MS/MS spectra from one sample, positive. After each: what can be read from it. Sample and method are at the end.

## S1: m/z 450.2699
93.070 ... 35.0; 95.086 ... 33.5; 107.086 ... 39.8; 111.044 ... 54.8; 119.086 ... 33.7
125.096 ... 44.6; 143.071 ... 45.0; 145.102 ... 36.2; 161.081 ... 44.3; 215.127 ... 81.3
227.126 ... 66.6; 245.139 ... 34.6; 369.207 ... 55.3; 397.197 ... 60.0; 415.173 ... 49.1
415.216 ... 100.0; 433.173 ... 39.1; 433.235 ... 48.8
Likely formula C21H36O9 ([M+NH4]+, ion C21H40NO9+). A better scan would help confirm this. Estimated probability 0.93. Eluted at 487 s.
Annotated peaks: 93.070 C7H9+ | 95.086 C7H11+ | 107.086 C8H11+ | 111.044 C6H7O2+ | 119.086 C9H11+ | 125.096 C8H13O+ | 143.071 C7H11O3+ | 145.102 C11H13+ | 161.081 C7H13O4+ | 245.139 C12H21O5+

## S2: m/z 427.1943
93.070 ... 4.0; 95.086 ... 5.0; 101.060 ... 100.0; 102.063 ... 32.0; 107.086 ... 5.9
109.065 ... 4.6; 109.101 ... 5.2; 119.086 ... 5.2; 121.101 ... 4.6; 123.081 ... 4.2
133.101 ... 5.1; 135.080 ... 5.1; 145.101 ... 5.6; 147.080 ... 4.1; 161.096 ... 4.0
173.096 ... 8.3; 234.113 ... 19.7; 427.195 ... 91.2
Best ion formula, uncertain: C19H32NaO9+. Another ion of the same compound would help confirm this. Estimated probability 0.74. Eluted at 489 s.
Annotated peaks: 93.070 C7H9+ | 95.086 C7H11+ | 101.060 C5H9O2+ | 107.086 C8H11+ | 109.065 C7H9O+ | 109.101 C8H13+ | 119.086 C9H11+ | 121.101 C9H13+ | 123.081 C8H11O+ | 133.101 C10H13+ | 135.080 C9H11O+ | 145.101 C11H13+ | 147.080 C10H11O+ | 173.096 C12H13O+ | 427.195 precursor

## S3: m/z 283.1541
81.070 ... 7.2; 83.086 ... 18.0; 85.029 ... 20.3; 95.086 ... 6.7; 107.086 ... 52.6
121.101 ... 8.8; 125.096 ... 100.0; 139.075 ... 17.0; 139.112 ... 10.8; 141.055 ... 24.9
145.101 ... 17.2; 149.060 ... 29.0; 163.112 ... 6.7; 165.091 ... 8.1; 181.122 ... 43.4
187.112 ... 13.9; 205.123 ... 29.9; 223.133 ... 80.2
Likely formula C15H22O5 ([M+H]+, ion C15H23O5+). Estimated probability 0.89. Eluted at 486 s.
Annotated peaks: 81.070 C6H9+ | 83.086 C6H11+ | 85.029 C4H5O2+ | 95.086 C7H11+ | 107.086 C8H11+ | 121.101 C9H13+ | 125.096 C8H13O+ | 139.075 C8H11O2+ | 139.112 C9H15O+ | 141.055 C7H9O3+ | 145.101 C11H13+ | 149.060 C9H9O2+ | 163.112 C11H15O+ | 165.091 C10H13O2+ | 181.122 C11H17O2+ | 187.112 C13H15O+ (loss of C2H8O4) | 205.123 C13H17O2+ (loss of C2H6O3) | 223.133 C13H19O3+ (loss of C2H4O2)

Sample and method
Source given for the study: environmental samples
MS platform: Q Exactive
Study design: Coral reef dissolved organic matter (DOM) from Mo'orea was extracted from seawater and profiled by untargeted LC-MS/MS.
Method: Q Exactive LC-MS/MS, PPL extract
Material: seawater DOM (PPL extract)
Setting: coral reef, Mo'orea
Study: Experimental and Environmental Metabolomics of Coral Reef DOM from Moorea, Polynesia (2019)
